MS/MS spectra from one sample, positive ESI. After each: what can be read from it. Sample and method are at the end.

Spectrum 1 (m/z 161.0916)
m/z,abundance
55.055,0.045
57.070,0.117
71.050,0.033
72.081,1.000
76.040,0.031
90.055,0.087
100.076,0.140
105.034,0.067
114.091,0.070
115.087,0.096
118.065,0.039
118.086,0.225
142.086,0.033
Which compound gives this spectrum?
Losses from the precursor: HNCO to 118.086. C6H13N2O3+; most likely C6H12N2O3 as [M+H]+. No structure assigned. Likely class: Carboxylic acids and derivatives. (p = 0.71). Observed at 0.7 min.
Structure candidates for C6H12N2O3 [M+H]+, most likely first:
  N-carbamoyl-valine, CC(C)C(NC(N)=O)C(=O)O 0.19
  none of these 0.81

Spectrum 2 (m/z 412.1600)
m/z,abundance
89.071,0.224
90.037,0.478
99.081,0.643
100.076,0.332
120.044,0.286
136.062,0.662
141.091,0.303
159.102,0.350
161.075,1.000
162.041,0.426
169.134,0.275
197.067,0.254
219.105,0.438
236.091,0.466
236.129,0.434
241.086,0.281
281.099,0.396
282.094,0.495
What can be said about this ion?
Fragments with one fitting formula: 169.134 C9H17N2O+, 162.041 C6H4N5O+, 159.102 C8H15O3+, 100.076 C5H10NO+, 89.071 C3H9N2O+. No confident formula. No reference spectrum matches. Observed at 0.7 min.

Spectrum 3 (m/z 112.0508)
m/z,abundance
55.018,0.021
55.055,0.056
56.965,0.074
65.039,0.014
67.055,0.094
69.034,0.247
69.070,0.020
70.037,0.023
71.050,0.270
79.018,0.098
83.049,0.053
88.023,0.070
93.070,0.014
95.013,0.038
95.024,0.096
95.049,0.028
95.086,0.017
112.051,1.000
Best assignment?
Losses from the precursor: NH3 to 95.024. C4H6N3O+; most likely C4H5N3O as [M+H]+. No structure assigned. Observed at 1.2 min.

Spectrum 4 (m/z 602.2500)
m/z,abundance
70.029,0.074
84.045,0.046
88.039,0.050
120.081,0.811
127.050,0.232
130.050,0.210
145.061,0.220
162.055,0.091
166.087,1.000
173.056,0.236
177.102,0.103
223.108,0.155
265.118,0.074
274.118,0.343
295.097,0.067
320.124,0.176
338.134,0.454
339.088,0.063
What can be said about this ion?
Assigned ions: 338.134 C15H20N3O6+, 274.118 C14H16N3O3+, 173.056 C6H9N2O4+, 166.087 C9H12NO2+, 127.050 C5H7N2O2+, 120.081 C8H10N+. Best ion formula, uncertain: C33H36N3O8+. (p = 0.55). Observed at 1.5 min.

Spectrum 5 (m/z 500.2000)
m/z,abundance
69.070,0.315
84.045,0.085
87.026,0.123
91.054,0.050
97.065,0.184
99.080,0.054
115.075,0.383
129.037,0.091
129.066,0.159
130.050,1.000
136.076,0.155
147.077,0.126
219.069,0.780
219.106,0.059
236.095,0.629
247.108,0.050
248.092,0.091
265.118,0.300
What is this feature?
Fragments with one fitting formula: 136.076 C8H10NO+, 130.050 C5H8NO3+, 129.066 C5H9N2O2+, 97.065 C6H9O+, 69.070 C5H9+. Tentative formulas, best first: C21H34N5O5S2+ (100% of fragment height). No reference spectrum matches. Observed at 1.5 min.

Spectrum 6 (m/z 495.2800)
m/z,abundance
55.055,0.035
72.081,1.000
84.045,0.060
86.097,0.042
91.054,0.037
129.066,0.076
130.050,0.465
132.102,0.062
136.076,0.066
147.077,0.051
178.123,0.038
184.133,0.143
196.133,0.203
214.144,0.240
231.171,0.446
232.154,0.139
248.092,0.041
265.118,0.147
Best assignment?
Fragments with one fitting formula: 147.077 C5H11N2O3+, 130.050 C5H8NO3+, 129.066 C5H9N2O2+, 84.045 C4H6NO+, 72.081 C4H10N+. No confident formula. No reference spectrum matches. Observed at 1.5 min.

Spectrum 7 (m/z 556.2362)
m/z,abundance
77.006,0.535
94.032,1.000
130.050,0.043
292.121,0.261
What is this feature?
Tentative formulas, best first: C30H38NO7S+ (95% of fragment height). The first would be C30H37NO7S as [M+H]+. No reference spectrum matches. Observed at 1.6 min.

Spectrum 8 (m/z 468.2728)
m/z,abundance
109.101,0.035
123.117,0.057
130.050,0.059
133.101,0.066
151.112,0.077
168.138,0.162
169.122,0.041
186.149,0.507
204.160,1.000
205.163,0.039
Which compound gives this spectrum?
Fragments with one fitting formula: 133.101 C10H13+, 130.050 C5H8NO3+, 123.117 C9H15+. Tentative formulas, best first: C28H38NO5+ (88% of fragment height). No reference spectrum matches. Observed at 1.6 min.

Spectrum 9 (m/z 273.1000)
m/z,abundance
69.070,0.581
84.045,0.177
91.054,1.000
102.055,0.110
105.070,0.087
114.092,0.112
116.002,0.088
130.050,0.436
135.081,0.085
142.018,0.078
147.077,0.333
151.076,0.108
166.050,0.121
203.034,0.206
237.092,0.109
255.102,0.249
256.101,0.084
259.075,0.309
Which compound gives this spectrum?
Fragments with one fitting formula: 147.077 C5H11N2O3+, 130.050 C5H8NO3+, 91.054 C7H7+, 84.045 C4H6NO+, 69.070 C5H9+. Tentative formulas, best first: C11H18N2O4P+ (77% of fragment height). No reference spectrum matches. Observed at 1.8 min.

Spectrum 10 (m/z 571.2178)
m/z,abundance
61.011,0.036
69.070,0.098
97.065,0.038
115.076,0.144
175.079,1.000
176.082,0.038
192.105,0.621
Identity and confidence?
Fragments with one fitting formula: 115.076 C6H11O2+, 69.070 C5H9+. No confident formula. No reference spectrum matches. Observed at 1.8 min.

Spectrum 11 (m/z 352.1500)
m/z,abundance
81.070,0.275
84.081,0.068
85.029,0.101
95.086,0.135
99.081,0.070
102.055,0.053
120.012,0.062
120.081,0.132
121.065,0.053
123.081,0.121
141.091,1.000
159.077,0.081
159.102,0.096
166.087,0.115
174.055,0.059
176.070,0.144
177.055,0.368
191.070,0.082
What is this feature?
C16H22N3O6+; most likely C16H21N3O6 as [M+H]+. No structure assigned. This scan alone may not settle the call. (p = 0.86). Observed at 1.9 min.

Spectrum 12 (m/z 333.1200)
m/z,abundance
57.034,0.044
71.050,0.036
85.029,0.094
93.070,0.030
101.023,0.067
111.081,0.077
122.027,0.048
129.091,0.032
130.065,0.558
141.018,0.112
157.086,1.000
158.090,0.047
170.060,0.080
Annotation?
Best ion formula, uncertain: C14H21O9+. This spectrum alone may not be enough to confirm it. (p = 0.54). Observed at 2.1 min.

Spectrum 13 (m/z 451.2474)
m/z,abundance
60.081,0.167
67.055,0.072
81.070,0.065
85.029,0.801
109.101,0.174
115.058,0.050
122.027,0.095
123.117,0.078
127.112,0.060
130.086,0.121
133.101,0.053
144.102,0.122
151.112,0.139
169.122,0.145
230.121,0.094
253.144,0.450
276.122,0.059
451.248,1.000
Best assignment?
Fragments with one fitting formula: 151.112 C10H15O+, 123.117 C9H15+, 109.101 C8H13+, 85.029 C4H5O2+, 60.081 C3H10N+. Tentative formulas, best first: C20H39N2O7S+ (100% of fragment height). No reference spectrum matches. Observed at 2.2 min.

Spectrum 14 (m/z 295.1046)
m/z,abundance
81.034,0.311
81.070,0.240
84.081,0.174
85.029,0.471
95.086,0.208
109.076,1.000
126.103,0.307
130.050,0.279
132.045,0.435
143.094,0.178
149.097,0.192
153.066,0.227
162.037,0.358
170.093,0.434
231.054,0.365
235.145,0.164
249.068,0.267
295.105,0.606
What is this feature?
Fragments with one fitting formula: 170.093 C7H12N3O2+, 126.103 C6H12N3+, 109.076 C6H9N2+, 85.029 C4H5O2+, 81.034 C5H5O+. Tentative formulas, best first: C12H15N4O5+ (82% of fragment height). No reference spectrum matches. Observed at 2.3 min.

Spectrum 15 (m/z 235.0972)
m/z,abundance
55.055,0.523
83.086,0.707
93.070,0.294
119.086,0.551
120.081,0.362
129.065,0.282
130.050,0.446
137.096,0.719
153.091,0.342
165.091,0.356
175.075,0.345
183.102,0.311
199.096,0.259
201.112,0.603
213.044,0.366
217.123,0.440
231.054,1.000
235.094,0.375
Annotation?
Losses from the precursor: C2H4O2 to 175.075. Fragments with one fitting formula: 119.086 C9H11+, 93.070 C7H9+, 83.086 C6H11+, 55.055 C4H7+. No confident formula. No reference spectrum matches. Observed at 2.3 min.

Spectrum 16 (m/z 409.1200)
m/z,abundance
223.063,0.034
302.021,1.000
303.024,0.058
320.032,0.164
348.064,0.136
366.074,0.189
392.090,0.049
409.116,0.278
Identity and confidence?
Tentative formulas, best first: C22H18FN2O5+ (51% of fragment height). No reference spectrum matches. Observed at 2.3 min.

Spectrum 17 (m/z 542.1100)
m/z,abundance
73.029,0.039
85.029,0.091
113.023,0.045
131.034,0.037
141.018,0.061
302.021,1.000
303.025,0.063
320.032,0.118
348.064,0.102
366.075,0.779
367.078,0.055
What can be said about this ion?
Fragments with one fitting formula: 85.029 C4H5O2+. Tentative formulas, best first: C24H25NNaO10S+ (100% of fragment height). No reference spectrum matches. Observed at 2.4 min.

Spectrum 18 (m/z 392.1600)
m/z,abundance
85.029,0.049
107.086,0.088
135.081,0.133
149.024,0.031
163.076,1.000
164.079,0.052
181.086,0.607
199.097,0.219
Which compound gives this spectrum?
Fragments with one fitting formula: 107.086 C8H11+. No confident formula. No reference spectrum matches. Observed at 2.4 min.

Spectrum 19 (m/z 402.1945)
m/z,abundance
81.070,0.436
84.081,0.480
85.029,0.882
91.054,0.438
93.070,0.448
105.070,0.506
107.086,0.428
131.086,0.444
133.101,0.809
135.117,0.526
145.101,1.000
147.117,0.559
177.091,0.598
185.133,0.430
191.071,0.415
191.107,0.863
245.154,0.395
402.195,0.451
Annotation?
Tentative formulas, best first: C19H32NO6S+ (100% of fragment height). The first would be C19H31NO6S as [M+H]+. If C19H32NO6S+: assigned ions: 191.107 C12H15O2+, 145.101 C11H13+, 85.029 C4H5O2+. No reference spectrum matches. Observed at 2.5 min.

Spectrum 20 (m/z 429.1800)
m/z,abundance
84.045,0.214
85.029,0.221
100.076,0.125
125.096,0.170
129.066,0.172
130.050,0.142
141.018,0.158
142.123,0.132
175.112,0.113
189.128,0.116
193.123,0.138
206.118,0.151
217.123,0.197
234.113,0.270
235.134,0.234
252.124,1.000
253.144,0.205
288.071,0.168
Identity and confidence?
Fragments with one fitting formula: 130.050 C5H8NO3+, 129.066 C5H9N2O2+, 125.096 C8H13O+, 85.029 C4H5O2+, 84.045 C4H6NO+. No confident formula. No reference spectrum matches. Observed at 2.5 min.

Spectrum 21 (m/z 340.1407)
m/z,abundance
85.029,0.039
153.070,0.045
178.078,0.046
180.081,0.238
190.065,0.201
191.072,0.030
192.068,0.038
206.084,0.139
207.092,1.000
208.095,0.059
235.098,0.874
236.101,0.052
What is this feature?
No confident formula. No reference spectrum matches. Observed at 2.6 min.

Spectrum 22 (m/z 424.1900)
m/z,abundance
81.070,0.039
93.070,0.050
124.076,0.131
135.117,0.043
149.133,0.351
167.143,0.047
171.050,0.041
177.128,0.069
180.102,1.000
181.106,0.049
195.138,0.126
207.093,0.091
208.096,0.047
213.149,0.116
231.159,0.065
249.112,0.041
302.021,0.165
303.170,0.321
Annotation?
Fragments with one fitting formula: 149.133 C11H17+, 93.070 C7H9+. Tentative formulas, best first: C20H30N3O5S+ (87% of fragment height). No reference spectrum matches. Observed at 2.8 min.

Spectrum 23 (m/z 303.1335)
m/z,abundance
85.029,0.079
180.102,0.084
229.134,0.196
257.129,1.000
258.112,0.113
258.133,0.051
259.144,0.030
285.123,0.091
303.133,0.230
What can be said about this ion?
Losses from the precursor: CH3NO to 258.112, CH2O2 to 257.129, C2H2O3 to 229.134. Best ion formula, uncertain: C16H19N2O4+. This scan alone may not settle the call. (p = 0.63). Observed at 2.8 min.

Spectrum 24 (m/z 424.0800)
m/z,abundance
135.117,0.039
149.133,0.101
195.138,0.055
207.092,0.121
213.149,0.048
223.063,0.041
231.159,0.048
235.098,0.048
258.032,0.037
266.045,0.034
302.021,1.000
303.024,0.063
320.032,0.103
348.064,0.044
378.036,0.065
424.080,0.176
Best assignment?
Assigned ions: 378.036 C17H13ClNO7+, 348.064 C17H15ClNO5+, 320.032 C15H11ClNO5+, 302.021 C15H9ClNO4+, 235.098 C13H15O4+. [M+H]+ of C19H18ClNO8; a weak lead is CCOC(=O)c1c(COCC(=O)O)nc(CO)c(C(=O)O)c1-c1ccccc1Cl or something close to it. Likely class: Benzene and substituted derivatives. (p = 0.52). Observed at 2.8 min.
Structure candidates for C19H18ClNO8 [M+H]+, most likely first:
  CCOC(=O)c1c(COCC(=O)O)nc(CO)c(C(=O)O)c1-c1ccccc1Cl 0.27
  CCOC(=O)c1c(COCC(=O)O)nc(C)c(C(=O)O)c1-c1c(O)cccc1Cl (in silico) 0.04
  none of these 0.69

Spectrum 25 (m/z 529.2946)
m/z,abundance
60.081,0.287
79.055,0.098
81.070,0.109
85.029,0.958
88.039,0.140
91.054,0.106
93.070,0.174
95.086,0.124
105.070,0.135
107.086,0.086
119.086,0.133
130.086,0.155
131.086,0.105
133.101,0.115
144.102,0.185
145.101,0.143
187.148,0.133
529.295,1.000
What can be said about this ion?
Fragments with one fitting formula: 145.101 C11H13+, 93.070 C7H9+, 88.039 C3H6NO2+, 85.029 C4H5O2+, 60.081 C3H10N+. Tentative formulas, best first: C26H45N2O7S+ (100% of fragment height). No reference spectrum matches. Observed at 2.8 min.

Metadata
Sample origin: Homo sapiens
MS platform: Q Exactive
This injection: clinical group: healthy; extract: methanol; method: C18 positive ESI, Q Exactive; material: urine
Dataset: Amerindians UrbanizationGradient
Keywords: feces, urine, skin, urban
